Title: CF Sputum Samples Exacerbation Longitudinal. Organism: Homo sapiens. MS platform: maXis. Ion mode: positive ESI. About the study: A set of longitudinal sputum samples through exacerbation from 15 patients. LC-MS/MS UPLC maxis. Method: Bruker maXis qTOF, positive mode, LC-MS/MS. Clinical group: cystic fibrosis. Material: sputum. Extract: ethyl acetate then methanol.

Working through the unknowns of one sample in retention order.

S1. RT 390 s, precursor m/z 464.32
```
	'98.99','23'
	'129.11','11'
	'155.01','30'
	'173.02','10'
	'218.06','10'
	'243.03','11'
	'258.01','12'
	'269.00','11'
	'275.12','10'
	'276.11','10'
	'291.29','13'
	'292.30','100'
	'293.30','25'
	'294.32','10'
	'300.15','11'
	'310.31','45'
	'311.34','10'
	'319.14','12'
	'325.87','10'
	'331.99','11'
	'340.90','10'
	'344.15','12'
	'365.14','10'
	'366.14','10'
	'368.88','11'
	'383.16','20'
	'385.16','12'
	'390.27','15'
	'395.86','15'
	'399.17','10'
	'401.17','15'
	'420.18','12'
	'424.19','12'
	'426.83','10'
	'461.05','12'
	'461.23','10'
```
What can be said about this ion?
Tentative composition C23H47NO6P+. A better scan would help confirm this.

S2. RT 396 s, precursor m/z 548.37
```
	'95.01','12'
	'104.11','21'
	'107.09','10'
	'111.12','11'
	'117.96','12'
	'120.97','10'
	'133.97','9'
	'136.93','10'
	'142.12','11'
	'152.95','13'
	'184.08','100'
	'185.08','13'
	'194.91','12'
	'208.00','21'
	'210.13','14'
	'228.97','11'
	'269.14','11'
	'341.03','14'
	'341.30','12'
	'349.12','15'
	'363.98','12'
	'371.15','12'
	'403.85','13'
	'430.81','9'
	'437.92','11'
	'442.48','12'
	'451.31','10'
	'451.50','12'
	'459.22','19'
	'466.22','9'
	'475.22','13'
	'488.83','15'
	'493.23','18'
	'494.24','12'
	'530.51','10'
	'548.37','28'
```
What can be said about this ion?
Tentatively the lipid LPC 20:2 or its isomer PC O-20:2 (C28H54NO7P, [M+H]+).

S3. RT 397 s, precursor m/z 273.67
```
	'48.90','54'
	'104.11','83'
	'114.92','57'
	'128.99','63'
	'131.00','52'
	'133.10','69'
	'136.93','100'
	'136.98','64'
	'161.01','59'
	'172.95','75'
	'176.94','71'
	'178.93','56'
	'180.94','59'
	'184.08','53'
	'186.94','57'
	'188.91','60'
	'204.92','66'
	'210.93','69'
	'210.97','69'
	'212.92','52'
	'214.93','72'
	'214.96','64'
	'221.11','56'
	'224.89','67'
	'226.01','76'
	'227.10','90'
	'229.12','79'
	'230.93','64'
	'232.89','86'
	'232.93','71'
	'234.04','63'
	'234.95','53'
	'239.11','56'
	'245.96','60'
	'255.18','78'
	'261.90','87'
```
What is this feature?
Likely inorganic or metal-containing ion. Estimated probability 0.65.
